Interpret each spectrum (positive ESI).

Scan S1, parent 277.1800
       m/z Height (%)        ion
   179.107         13 C11H15O2+
   219.138          2
   235.169        100 C15H23O2+
   277.180         75 C17H25O3+ precursor
Call: Likely formula C17H24O3 ([M+H]+, ion C17H25O3+). (p = 0.74). Eluted at 10.4 min.
Ranked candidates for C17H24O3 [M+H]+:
  (3,6-ditert-butyl-2-formylphenyl) acetate, CC(=O)Oc1c(C(C)(C)C)ccc(C(C)(C)C)c1C=O, p=9%
  (2,6-ditert-butyl-4-formylphenyl) acetate, CC(=O)Oc1c(C(C)(C)C)cc(C=O)cc1C(C)(C)C, p=4%
  CC(=O)OC=C1C=C(C(C)(C)C)C(=O)C(C(C)(C)C)=C1, p=3%
  other, p=84%

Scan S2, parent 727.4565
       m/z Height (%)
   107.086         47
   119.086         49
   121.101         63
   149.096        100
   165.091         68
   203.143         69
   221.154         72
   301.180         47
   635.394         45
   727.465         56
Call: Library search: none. Formula candidates: C46H63O7+ (100% of fragment height); C39H68O10P+ (100% of fragment height). Top candidate: [M+H]+ of C46H62O7. Under C46H63O7+: fragments: 635.394 C39H55O7+, 301.180 C19H25O3+, 221.154 C14H21O2+, 203.143 C14H19O+, 165.091 C10H13O2+, 149.096 C10H13O+, 121.101 C9H13+, 119.086 C9H11+, 107.086 C8H11+. Eluted at 10.4 min.

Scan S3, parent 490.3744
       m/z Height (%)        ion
    81.070          3    C6H9+
    86.097          3  C5H12N+
    95.086          5   C7H11+
   104.107         62 C5H14NO+
   109.101          3   C8H13+
   132.102         12 C6H14NO2+
   403.124          3
   421.134          3
   426.138          4
   490.374        100 C26H52NO7+ precursor
Call: Likely LDGCC 16:0, CCCCCCCCCCCCCCCC(=O)OCC(O)COC(OCC[N+](C)(C)C)C(=O)[O-] or a close isomer (C26H51NO7, [M+H]+). (p = 0.77). Eluted at 10.5 min.
Ranked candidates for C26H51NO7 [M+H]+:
  LDGCC 16:0, CCCCCCCCCCCCCCCC(=O)OCC(O)COC(OCC[N+](C)(C)C)C(=O)[O-], p=77%
  other, p=23%

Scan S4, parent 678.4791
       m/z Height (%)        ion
    85.101         19   C6H13+
    87.044         22  C4H7O2+
    89.060        100  C4H9O2+
   121.065         17   C8H9O+
   133.086         68
   147.081         11 C10H11O+
   165.091          9 C10H13O2+
   177.112         18 C8H17O4+
   247.206         22 C17H27O+
   291.232         33 C19H31O2+
Call: [M+NH4]+ of C35H64O11; a weak lead is CCCCCCCCCc1ccc(OCCOCCOCCOCCOCCOCCOCCOCCOCCOCCO)cc1 or something close to it. Class: Phenol ethers. (p = 0.52). Eluted at 10.7 min.
Ranked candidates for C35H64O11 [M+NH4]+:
  CCCCCCCCCc1ccc(OCCOCCOCCOCCOCCOCCOCCOCCOCCOCCO)cc1, p=18%
  CCCCCCC(C)(C)c1ccc(OCCOCCOCCOCCOCCOCCOCCOCCOCCOCCO)cc1, p=14%
  CC(C)CC(C)CC(C)c1ccc(OCCOCCOCCOCCOCCOCCOCCOCCOCCOCCO)cc1, p=6%
  other, p=62%

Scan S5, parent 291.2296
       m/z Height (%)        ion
    93.070         14    C7H9+
    95.086         24   C7H11+
   109.101         24   C8H13+
   119.086         14   C9H11+
   121.101         17   C9H13+
   123.117         17   C9H15+
   234.089         15
   273.186         15
   289.123         14
   291.230        100 C17H32NaO2+ precursor
Call: Likely formula C17H32O2 ([M+Na]+, ion C17H32NaO2+). Another ion of the same compound would help confirm this. (p = 0.83). Eluted at 10.6 min.

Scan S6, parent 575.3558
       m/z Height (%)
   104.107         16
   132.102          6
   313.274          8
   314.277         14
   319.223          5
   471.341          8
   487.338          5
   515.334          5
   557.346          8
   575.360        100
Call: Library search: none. Formula: undetermined. Mass differences fit H2O to 557.346, C2H4O2 to 515.334. Small ions: 132.102 C6H14NO2+, 104.107 C5H14NO+. Possible markers: 104.107 (choline). Eluted at 10.6 min.

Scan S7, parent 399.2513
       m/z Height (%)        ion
    83.086         33   C6H11+
    95.086         14   C7H11+
    98.984         23   H4O4P+
   101.096         38 C6H13O+ from *CCOCCCC
   109.101         18   C8H13+
   143.011         16 C2H8O5P+
   199.073        100 C6H16O5P+
   296.296         19
   299.162         32 C12H28O6P+ from *OP(=O)(OCCOCCCC)OCCOCCCC
   358.151         69
Call: [M+H]+ of C18H39O7P, probably Tri(butoxyethyl)phosphate, CCCCOCCOP(=O)(OCCOCCCC)OCCOCCCC. Class: Organic phosphoric acids and derivatives. (p = 0.83). Eluted at 10.5 min.
Ranked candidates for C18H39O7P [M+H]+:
  Tri(butoxyethyl)phosphate, CCCCOCCOP(=O)(OCCOCCCC)OCCOCCCC, p=83%
  other, p=17%

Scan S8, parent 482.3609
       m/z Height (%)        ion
    81.070          2
    86.097         11  C5H12N+
   104.107        100 C5H14NO+
   109.101          3
   125.000          6 C2H6O4P+
   184.073         12 C5H15NO4P+
   482.364         18 C24H53NO6P+ precursor
Call: Probably LPC O-16:0, C24H52NO6P, as [M+H]+. (p = 0.83). Eluted at 10.4 min.

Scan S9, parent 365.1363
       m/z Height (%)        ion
    81.070         12    C6H9+
    85.065         16   C5H9O+
   105.070         11    C8H9+
   119.086         13   C9H11+
   121.101         11   C9H13+
   133.101         27
   143.107         21 C8H15O2+
   144.110         16
   212.973         19
   365.136        100 C20H22NaO5+ precursor
Call: Best ion formula, uncertain: C20H22NaO5+. A better scan would help confirm this. (p = 0.83). Eluted at 10.5 min.

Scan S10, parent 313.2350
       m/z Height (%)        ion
    81.070         10    C6H9+
    95.085         15   C7H11+
   107.086          9   C8H11+
   109.101         11   C8H13+
   119.086          9   C9H11+
   121.101          9   C9H13+
   133.101          8
   171.117          8
   295.169          9
   313.235        100 C16H34NaO4+ precursor
Call: Likely formula C16H34O4 ([M+Na]+, ion C16H34NaO4+). Another ion of the same compound would help confirm this. (p = 0.88). Eluted at 10.4 min.

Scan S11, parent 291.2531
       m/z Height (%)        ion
    85.101         27   C6H13+
    89.060        100
    95.086         10   C7H11+
   107.071          9 C4H11O3+
   109.101         10   C8H13+
   121.101         10   C9H13+
   133.086         18
   149.097          8
   151.097         26 C6H15O4+
   273.185         10
Call: Likely formula C16H34O4 ([M+H]+, ion C16H35O4+). A better scan would help confirm this. (p = 0.86). Eluted at 10.4 min.
Ranked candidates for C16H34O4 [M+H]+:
  2-[2-(2-decoxyethoxy)ethoxy]ethanol, CCCCCCCCCCOCCOCCOCCO, p=36%
  2-[2-[2-(3-methylnonoxy)ethoxy]ethoxy]ethanol, CCCCCCC(C)CCOCCOCCOCCO, p=3%
  other, p=61%

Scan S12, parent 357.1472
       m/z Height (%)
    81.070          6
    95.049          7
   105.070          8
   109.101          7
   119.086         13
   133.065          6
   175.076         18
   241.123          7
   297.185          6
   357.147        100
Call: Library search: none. Formula: undetermined. Small ions: 119.086 C9H11+, 109.101 C8H13+, 105.070 C8H9+, 95.049 C6H7O+, 81.070 C6H9+. Eluted at 10.5 min.

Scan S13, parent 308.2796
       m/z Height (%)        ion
    81.070          5    C6H9+
    85.101         22   C6H13+
    89.060        100
    97.101          3
   107.070          7 C4H11O3+
   133.086         24
   151.097         77 C6H15O4+
   155.107          4 C9H15O2+
   290.221          6
   291.253         21 C16H35O4+
Call: [M+NH4]+ of C16H34O4; a weak lead is 2-[2-(2-decoxyethoxy)ethoxy]ethanol, CCCCCCCCCCOCCOCCOCCO or something close to it. Class: Organooxygen compounds. (p = 0.56). Eluted at 10.4 min.
Ranked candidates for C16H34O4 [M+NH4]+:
  2-[2-(2-decoxyethoxy)ethoxy]ethanol, CCCCCCCCCCOCCOCCOCCO, p=56%
  2-[2-[2-(8-methylnonoxy)ethoxy]ethoxy]ethanol, CC(C)CCCCCCCOCCOCCOCCO, p=11%
  other, p=33%

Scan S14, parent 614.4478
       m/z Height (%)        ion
    89.060         13  C4H9O2+
    95.086          5   C7H11+
   102.994          4
   133.086         11
   135.118          5  C10H15+
   145.101          7
   207.119          5
   213.128          4 C15H17O+
   227.201        100 C14H27O2+
   450.163          4
Call: Likely CCCCCCCCCCCC(=O)OCCOCCOCCOCCOCCOCCOCCOCCOCCO or a close isomer (C30H60O11, [M+NH4]+). Class: Fatty Acyls. (p = 0.70). Eluted at 10.6 min.
Ranked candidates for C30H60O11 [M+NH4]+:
  CCCCCCCCCCCC(=O)OCCOCCOCCOCCOCCOCCOCCOCCOCCO, p=70%
  other, p=30%

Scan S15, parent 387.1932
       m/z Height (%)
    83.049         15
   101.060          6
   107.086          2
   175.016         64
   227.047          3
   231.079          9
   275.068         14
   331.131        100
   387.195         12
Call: Best ion formula, uncertain: C21H27N2O5+. A better scan would help confirm this. Eluted at 10.6 min.

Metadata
Source given for the study: environmental samples
Instrument: Q Exactive
Preparation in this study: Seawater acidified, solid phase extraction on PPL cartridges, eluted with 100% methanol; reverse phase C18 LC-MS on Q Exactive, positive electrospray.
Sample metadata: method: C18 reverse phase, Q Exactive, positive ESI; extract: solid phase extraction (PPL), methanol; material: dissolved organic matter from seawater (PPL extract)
Project: Lab ETNP 2017 and 2018
